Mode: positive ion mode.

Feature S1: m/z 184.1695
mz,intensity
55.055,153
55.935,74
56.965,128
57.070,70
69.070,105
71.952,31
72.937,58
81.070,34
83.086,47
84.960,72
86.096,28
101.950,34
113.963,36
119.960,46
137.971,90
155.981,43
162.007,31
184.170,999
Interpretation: C11H22NO+; most likely C11H21NO as [M+H]+. No structure assigned. Retention 640 s.

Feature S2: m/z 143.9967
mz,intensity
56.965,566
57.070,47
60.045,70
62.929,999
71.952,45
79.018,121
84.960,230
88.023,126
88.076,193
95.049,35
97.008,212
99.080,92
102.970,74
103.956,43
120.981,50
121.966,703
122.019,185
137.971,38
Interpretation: Likely inorganic or metal-containing ion. (p = 0.80). Retention 640 s.

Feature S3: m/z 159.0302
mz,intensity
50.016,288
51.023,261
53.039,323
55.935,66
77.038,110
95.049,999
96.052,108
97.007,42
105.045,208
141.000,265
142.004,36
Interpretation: Ion formula C6H8NO2S+; adduct and structure open. Likely class: Benzene and substituted derivatives. What was isolated is the M+1 isotope of that ion. (p = 0.98). Retention 640 s.

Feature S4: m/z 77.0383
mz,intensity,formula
50.016,474,C4H2+•
51.023,999,C4H3+ (loss of C2H2)
53.002,65,
53.039,89,
55.935,101,
72.937,75,
77.039,175,C6H5+ precursor
Interpretation: Best ion formula, uncertain: C6H5+. (p = 0.67). Retention 640 s.
Candidates for C6H6O [M+H-H2O]+, with the chance of each: Phenol, Oc1ccccc1: 40% | something else: 60%

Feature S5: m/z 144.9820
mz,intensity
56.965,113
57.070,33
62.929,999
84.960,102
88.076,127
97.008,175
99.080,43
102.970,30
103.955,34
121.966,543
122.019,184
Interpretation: Likely inorganic or metal-containing ion. A better scan would help confirm this. (p = 0.78). Retention 640 s.

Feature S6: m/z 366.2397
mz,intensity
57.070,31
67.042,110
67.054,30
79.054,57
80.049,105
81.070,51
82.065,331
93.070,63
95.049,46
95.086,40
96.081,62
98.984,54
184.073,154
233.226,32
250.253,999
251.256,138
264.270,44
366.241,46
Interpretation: Ion formula C17H37NO5P+; adduct and structure open. Retention 641 s.

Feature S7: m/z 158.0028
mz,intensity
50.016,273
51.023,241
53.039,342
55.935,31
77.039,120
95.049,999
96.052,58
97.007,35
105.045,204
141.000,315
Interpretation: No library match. No confident formula. Retention 641 s.

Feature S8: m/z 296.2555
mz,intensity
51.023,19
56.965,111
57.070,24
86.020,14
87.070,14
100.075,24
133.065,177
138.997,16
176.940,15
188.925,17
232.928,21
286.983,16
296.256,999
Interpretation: Ion formula C16H35NNaO2+; adduct and structure open. This ion alone may not settle the call. Retention 642 s.

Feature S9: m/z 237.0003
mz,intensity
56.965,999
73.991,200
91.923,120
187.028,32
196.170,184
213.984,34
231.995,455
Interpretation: Likely calcium adduct ion: CaC8H9N2O2S+. (p = 0.56). Retention 642 s.

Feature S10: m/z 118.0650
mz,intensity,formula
50.016,371,C4H2+•
51.023,771,C4H3+ (loss of C4H5N)
53.003,102,
53.039,346,C4H5+ (loss of C4H3N)
56.965,54,
58.065,158,
59.073,44,
65.002,106,
77.039,222,C6H5+ (loss of C2H3N)
95.049,999,
96.052,57,
105.045,215,
118.065,993,C8H8N+ precursor
Interpretation: Ion formula C8H8N+; adduct and structure open. (p = 0.99). Retention 643 s.

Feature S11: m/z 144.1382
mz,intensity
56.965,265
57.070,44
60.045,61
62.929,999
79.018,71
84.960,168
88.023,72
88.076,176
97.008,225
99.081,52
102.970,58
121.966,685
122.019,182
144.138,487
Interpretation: C8H18NO+; most likely C8H17NO as [M+H]+. No structure assigned. Much of the strong signal is not assigned to this ion. Retention 643 s.

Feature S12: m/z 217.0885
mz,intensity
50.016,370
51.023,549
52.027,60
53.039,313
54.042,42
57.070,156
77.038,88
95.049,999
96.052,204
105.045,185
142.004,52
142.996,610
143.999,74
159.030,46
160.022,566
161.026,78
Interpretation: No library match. No confident formula. Low-mass fragments fit 95.049 C6H7O+, 57.070 C4H9+, 53.039 C4H5+, 51.023 C4H3+. Retention 644 s.

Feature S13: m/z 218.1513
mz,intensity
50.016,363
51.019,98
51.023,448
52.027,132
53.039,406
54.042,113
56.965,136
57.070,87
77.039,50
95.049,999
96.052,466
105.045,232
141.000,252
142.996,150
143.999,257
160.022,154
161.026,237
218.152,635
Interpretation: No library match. No confident formula. Low-mass fragments fit 95.049 C6H7O+, 57.070 C4H9+, 53.039 C4H5+, 51.023 C4H3+. Retention 644 s.

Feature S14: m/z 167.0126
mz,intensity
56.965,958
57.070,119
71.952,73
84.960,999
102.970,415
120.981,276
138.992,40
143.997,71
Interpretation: Likely inorganic or metal-containing ion. (p = 0.80). Retention 646 s.

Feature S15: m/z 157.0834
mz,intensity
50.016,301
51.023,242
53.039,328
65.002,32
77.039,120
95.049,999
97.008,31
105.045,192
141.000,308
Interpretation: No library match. No confident formula. Retention 647 s.

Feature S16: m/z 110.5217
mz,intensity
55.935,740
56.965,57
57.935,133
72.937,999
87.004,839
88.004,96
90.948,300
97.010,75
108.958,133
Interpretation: Likely inorganic or metal-containing ion. (p = 0.80). Retention 647 s.

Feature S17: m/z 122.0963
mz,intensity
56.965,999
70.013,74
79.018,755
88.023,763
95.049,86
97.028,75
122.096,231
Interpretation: Best ion formula, uncertain: C8H12N+. The call may need more than this one scan. Much of the strong signal is not assigned to this ion. Retention 647 s.

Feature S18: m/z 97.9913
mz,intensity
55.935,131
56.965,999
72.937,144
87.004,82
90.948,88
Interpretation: Likely inorganic or metal-containing ion. (p = 0.80). Retention 647 s.

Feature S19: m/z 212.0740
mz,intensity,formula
50.016,308,C4H2+•
51.023,433,C4H3+
53.039,308,C4H5+
55.055,91,C4H7+
56.965,53,
57.070,81,C4H9+
69.070,53,C5H9+
70.065,217,C4H8N+
77.039,75,C6H5+
91.054,80,C7H7+
95.049,999,C6H7O+
96.052,66,
105.045,196,
141.000,625,C6H5O2S+ (loss of C4H9N)
142.004,60,
170.027,98,C7H8NO2S+ (loss of C3H6)
195.138,57,
212.074,379,C10H14NO2S+ precursor
Interpretation: Best ion formula, uncertain: C10H14NO2S+. (p = 0.54). Retention 648 s.
Candidates for C10H13NO2S [M+H]+, with the chance of each: 1-(benzenesulfonyl)pyrrolidine, O=S(=O)(c1ccccc1)N1CCCC1: 44% | something else: 56%

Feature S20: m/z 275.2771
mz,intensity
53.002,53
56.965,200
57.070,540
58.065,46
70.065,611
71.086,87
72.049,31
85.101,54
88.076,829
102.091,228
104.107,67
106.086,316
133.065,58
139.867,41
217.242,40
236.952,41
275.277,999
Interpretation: Best ion formula, uncertain: C16H36NO2+. What was isolated is the M+1 isotope of that ion. (p = 0.81). Retention 648 s.

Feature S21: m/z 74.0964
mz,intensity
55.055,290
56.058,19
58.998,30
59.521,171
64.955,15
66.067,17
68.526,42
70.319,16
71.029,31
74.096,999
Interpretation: Best ion formula, uncertain: C4H12N+. Retention 649 s.

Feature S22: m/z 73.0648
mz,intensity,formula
53.003,45,
55.055,999,C4H7+ (loss of H2O)
58.998,48,
59.521,185,
60.958,40,
68.526,64,
71.029,142,
73.065,235,C4H9O+ precursor
Interpretation: C4H9O+; most likely C4H8O as [M+H]+. No structure assigned. A better scan would help confirm this. (p = 0.89). Retention 649 s.
Candidates for C4H8O [M+H]+, with the chance of each: 2-methylpropanal, CC(C)C=O: 19% | Butanone, CCC(C)=O: 8% | 3-Buten-1-ol, C=CCCO: 7% | Cyclobutanol, OC1CCC1: 5% | Tetrahydrofuran, C1CCOC1: 3% | something else: 58%

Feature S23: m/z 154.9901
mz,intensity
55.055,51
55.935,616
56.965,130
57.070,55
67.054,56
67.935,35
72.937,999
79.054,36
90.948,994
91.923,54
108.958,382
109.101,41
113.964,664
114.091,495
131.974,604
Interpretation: Likely inorganic or metal-containing ion. (p = 0.80). Retention 649 s.

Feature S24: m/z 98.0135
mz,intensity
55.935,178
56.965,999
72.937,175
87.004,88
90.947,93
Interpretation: Likely inorganic or metal-containing ion. (p = 0.80). Retention 649 s.

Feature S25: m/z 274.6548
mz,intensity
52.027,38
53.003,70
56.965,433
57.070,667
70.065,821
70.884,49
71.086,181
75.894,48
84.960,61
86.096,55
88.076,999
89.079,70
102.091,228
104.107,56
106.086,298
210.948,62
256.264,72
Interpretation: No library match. No confident formula. Low-mass fragments fit 71.086 C5H11+, 70.065 C4H8N+, 57.070 C4H9+. Retention 650 s.

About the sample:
Organism or sample type: Homo sapiens
MS platform: Q Exactive
Sample: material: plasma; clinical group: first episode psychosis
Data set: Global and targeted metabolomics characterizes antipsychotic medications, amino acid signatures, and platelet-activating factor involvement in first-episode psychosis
